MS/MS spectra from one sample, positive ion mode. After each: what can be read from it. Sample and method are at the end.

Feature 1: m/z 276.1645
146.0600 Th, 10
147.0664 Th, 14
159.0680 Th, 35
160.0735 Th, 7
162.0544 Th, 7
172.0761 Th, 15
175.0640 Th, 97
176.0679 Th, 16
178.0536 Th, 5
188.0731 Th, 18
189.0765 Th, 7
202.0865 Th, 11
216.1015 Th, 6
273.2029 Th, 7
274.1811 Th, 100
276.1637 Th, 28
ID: Ion C16H22NO3+, likely [M+H]+ of C16H21NO3; structure open. Class: Quinolines and derivatives. Estimated probability 0.88. Eluted at 4.1 min.
Possible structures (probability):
2-heptyl-1,3-dihydroxyquinolin-4-one, CCCCCCCc1c(O)c(=O)c2ccccc2n1O as [M+H]+: 14%
1-hydroxy-2-(7-hydroxyheptyl)quinolin-1-ium-4-ol, OCCCCCCCc1cc(O)c2ccccc2[n+]1O as [M+H]+: 11%
3-hydroxy-2-(7-hydroxyheptyl)-1H-quinolin-4-one, OCCCCCCCc1nc2ccccc2c(O)c1O as [M+H]+ (in silico): 11%
other: 64%

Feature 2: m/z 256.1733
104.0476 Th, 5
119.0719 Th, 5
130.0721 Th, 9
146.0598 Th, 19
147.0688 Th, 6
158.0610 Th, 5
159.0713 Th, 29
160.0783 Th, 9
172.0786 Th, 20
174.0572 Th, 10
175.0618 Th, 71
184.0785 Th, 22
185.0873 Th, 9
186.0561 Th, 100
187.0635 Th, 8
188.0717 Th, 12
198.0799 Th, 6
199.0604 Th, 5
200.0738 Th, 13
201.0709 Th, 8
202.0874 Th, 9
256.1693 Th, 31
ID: Fragment formulas: 158.0610 C10H8NO+, 146.0598 C9H8NO+, 104.0476 C7H6N+. Ion formula probably C17H22NO+. Much of the strong signal is not assigned to this ion. Eluted at 4.1 min.

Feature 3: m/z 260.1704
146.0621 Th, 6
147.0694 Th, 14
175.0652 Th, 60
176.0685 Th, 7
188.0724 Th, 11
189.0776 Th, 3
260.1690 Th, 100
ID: Reads as calcium adduct ion (CaC15H26N+). A better scan would help confirm this. Estimated probability 0.70. Eluted at 4.1 min.

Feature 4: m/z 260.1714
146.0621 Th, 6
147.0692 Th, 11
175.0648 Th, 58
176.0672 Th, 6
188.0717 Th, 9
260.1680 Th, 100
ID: Reads as calcium adduct ion (CaC15H26N+). A better scan would help confirm this. Estimated probability 0.67. Eluted at 4.2 min.

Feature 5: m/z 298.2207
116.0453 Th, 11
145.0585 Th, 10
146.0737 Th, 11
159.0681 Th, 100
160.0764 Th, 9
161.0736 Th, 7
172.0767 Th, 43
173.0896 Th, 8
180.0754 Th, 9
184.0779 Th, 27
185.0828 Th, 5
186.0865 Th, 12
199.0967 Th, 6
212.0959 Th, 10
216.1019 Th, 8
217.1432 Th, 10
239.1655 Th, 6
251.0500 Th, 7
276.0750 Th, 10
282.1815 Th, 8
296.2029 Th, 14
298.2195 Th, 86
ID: Ion formula probably C20H28NO+. A better scan would help confirm this. Estimated probability 0.77. Eluted at 4.2 min.

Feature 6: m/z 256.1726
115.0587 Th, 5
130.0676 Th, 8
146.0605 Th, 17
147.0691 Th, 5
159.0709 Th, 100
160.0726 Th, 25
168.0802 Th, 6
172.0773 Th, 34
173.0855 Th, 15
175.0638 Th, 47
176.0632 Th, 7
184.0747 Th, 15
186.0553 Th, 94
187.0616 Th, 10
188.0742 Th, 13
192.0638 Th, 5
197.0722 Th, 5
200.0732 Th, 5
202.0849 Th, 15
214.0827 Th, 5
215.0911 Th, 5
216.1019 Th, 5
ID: Ion formula probably C17H22NO+. A better scan would help confirm this. Much of the strong signal is not assigned to this ion. Eluted at 4.2 min.

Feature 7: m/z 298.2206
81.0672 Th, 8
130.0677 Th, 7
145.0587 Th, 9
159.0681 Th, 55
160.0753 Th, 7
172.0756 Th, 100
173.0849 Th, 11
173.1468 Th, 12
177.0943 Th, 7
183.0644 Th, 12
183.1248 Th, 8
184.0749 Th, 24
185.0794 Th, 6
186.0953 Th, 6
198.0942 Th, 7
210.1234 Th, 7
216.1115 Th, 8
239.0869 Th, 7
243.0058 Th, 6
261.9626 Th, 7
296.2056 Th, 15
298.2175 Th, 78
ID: Ion formula probably C20H28NO+. A better scan would help confirm this. Estimated probability 0.83. Eluted at 4.2 min.

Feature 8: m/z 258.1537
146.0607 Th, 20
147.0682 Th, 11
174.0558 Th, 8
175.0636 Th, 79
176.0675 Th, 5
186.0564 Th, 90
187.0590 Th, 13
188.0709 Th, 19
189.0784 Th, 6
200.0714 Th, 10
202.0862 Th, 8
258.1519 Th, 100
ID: Reads as calcium adduct ion (CaC13H25NNa+). Estimated probability 0.64. Eluted at 4.3 min.

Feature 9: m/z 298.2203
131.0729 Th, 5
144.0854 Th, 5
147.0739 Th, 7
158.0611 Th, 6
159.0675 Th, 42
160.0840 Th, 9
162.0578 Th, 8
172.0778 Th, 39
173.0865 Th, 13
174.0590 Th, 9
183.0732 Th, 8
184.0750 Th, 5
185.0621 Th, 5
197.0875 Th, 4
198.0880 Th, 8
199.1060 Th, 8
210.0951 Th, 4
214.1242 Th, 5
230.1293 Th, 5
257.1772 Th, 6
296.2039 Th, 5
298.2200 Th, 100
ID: Ion formula probably C20H28NO+. A better scan would help confirm this. Eluted at 4.3 min.

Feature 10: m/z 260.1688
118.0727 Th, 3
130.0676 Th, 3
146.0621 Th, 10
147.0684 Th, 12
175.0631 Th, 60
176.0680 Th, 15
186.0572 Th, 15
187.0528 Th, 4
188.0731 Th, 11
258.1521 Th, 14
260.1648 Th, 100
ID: Ion C16H22NO2+, likely [M+H]+ of C16H21NO2; structure open. Estimated probability 0.76. Eluted at 4.4 min.
Possible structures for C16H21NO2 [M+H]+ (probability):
2-heptyl-3-hydroxy-4(1H)-Quinolone, CCCCCCCc1nc2ccccc2c(O)c1O: 25%
other: 75%

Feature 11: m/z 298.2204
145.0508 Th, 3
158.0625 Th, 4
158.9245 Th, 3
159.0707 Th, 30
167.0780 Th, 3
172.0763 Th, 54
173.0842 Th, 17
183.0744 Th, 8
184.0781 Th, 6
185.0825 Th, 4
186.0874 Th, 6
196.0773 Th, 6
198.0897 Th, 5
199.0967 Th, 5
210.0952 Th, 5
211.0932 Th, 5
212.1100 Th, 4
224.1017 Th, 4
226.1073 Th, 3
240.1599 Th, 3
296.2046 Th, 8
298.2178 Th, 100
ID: [M+H]+ of C20H27NO; a weak lead is CCCCCCCCC=CCc1cc(=O)c2ccccc2[nH]1 or something close to it. Class: Quinolines and derivatives. Estimated probability 0.63. Eluted at 4.4 min.
Possible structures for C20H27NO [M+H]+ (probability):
CCCCCCCCC=CCc1cc(=O)c2ccccc2[nH]1: 49%
2-[(E)-dec-1-enyl]-1-methylquinolin-4-one, CCCCCCCCC=Cc1cc(=O)c2ccccc2n1C: 6%
2-octyl-1-prop-1-enylquinolin-4-one, CC=Cn1c(CCCCCCCC)cc(=O)c2ccccc21: 4%
other: 41%

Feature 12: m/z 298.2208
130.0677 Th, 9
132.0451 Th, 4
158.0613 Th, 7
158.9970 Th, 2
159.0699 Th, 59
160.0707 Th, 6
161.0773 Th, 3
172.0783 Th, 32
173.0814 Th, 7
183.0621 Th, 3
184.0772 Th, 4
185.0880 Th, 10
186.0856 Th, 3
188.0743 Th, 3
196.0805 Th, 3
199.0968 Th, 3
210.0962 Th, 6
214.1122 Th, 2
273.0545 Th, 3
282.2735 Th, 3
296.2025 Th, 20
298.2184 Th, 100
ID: Ion formula probably C20H28NO+. Eluted at 4.4 min.

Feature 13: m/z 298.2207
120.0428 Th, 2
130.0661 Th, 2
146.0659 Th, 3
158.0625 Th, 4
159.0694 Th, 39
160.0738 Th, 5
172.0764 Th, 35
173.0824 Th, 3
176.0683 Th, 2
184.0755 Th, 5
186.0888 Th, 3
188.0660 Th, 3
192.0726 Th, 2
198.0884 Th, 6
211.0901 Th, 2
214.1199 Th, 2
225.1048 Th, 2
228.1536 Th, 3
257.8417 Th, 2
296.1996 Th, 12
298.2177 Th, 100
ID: Ion formula probably C20H28NO+. A better scan would help confirm this. Estimated probability 0.72. Eluted at 4.5 min.

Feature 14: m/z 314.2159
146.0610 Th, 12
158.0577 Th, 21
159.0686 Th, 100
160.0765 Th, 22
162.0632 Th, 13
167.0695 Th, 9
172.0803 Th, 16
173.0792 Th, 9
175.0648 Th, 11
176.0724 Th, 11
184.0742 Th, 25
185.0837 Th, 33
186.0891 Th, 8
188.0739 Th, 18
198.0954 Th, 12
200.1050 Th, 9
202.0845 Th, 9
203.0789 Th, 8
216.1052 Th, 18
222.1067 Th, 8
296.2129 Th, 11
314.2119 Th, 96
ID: Ion formula probably C20H28NO2+. A better scan would help confirm this. Estimated probability 0.88. Eluted at 4.5 min.

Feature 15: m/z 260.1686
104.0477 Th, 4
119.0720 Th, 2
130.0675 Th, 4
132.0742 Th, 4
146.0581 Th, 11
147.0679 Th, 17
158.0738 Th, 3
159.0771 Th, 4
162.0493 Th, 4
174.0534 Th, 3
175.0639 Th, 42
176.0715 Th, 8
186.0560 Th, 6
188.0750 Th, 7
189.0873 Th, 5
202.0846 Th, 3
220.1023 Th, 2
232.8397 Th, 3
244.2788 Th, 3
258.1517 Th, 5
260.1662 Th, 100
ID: Ion C16H22NO2+, likely [M+H]+ of C16H21NO2; structure open. Estimated probability 0.74. Eluted at 4.5 min.
Possible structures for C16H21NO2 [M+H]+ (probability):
2-heptyl-3-hydroxy-4(1H)-Quinolone, CCCCCCCc1nc2ccccc2c(O)c1O: 24%
other: 76%

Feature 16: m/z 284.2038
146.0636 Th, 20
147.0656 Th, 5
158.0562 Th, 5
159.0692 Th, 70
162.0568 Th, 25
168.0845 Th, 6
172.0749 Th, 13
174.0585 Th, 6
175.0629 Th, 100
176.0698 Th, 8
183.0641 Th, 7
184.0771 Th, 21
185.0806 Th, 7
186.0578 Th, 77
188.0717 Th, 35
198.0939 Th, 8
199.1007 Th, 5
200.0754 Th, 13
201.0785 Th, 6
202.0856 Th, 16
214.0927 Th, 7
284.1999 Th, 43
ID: Ion formula probably C19H26NO+. A better scan would help confirm this. Much of the strong signal is not assigned to this ion. Eluted at 4.5 min.

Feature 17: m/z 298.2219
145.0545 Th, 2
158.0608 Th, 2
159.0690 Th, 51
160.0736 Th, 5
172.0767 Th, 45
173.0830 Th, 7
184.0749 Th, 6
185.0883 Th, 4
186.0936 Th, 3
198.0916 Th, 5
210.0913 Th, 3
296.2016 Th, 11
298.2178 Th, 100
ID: Fragment formulas: 198.0916 C13H12NO+, 184.0749 C12H10NO+, 172.0767 C11H10NO+, 158.0608 C10H8NO+. [M+H]+ of C20H27NO; a weak lead is CCCCCCCCC=CCc1cc(=O)c2ccccc2[nH]1 or something close to it. Class: Quinolines and derivatives. Estimated probability 0.52. Eluted at 4.6 min.
Possible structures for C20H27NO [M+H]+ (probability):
CCCCCCCCC=CCc1cc(=O)c2ccccc2[nH]1: 52%
2-[(E)-dec-1-enyl]-1-methylquinolin-4-one, CCCCCCCCC=Cc1cc(=O)c2ccccc2n1C: 6%
2-octyl-1-prop-1-enylquinolin-4-one, CC=Cn1c(CCCCCCCC)cc(=O)c2ccccc21: 4%
other: 38%

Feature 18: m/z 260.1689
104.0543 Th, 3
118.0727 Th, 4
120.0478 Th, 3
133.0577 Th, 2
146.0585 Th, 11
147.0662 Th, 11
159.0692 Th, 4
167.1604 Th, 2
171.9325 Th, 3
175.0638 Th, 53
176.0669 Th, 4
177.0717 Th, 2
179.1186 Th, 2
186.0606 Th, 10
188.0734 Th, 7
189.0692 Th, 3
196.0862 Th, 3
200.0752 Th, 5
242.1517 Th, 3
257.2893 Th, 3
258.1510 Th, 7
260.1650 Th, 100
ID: Ion C16H22NO2+, likely [M+H]+ of C16H21NO2; structure open. Estimated probability 0.74. Eluted at 4.6 min.
Possible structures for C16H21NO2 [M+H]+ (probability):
2-heptyl-3-hydroxy-4(1H)-Quinolone, CCCCCCCc1nc2ccccc2c(O)c1O: 24%
other: 76%

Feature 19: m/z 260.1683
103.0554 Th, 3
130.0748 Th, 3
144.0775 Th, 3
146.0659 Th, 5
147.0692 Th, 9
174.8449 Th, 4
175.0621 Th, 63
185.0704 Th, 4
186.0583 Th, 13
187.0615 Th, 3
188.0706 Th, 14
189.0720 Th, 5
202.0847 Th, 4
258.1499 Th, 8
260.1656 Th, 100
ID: Ion C16H22NO2+, likely [M+H]+ of C16H21NO2; structure open. Estimated probability 0.73. Eluted at 4.6 min.
Possible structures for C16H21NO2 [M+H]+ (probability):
2-heptyl-3-hydroxy-4(1H)-Quinolone, CCCCCCCc1nc2ccccc2c(O)c1O: 24%
other: 76%

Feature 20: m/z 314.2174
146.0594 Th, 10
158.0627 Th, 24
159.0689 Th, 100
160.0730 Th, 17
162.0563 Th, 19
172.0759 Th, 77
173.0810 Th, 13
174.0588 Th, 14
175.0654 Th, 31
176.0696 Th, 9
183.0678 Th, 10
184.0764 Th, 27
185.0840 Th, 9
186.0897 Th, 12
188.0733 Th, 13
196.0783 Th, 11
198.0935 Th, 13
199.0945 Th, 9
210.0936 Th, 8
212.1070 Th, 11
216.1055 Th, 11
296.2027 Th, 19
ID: Reads as calcium adduct ion (CaC17H33NNa+). Estimated probability 0.66. Eluted at 4.6 min.

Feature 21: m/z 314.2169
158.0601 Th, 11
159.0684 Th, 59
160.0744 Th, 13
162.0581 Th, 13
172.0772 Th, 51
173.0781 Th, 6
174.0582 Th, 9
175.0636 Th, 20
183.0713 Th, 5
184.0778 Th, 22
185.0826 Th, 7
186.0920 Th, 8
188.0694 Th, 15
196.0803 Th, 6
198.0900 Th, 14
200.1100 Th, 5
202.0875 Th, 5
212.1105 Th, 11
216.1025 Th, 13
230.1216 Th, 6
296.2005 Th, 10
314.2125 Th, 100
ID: Ion C20H28NO2+, likely [M+H]+ of C20H27NO2; structure open. Estimated probability 0.76. Eluted at 4.7 min.

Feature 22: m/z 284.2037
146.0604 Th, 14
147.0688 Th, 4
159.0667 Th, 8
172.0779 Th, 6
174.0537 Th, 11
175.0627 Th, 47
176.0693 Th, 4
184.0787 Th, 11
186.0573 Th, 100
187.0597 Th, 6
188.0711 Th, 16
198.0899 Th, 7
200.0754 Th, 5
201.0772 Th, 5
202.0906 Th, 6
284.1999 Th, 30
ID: Ion formula probably C19H26NO+. A better scan would help confirm this. Much of the strong signal is not assigned to this ion. Eluted at 4.7 min.

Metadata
Organism or sample type: Pseudomonas aeruginosa
Acquired on: microTOF LC
Study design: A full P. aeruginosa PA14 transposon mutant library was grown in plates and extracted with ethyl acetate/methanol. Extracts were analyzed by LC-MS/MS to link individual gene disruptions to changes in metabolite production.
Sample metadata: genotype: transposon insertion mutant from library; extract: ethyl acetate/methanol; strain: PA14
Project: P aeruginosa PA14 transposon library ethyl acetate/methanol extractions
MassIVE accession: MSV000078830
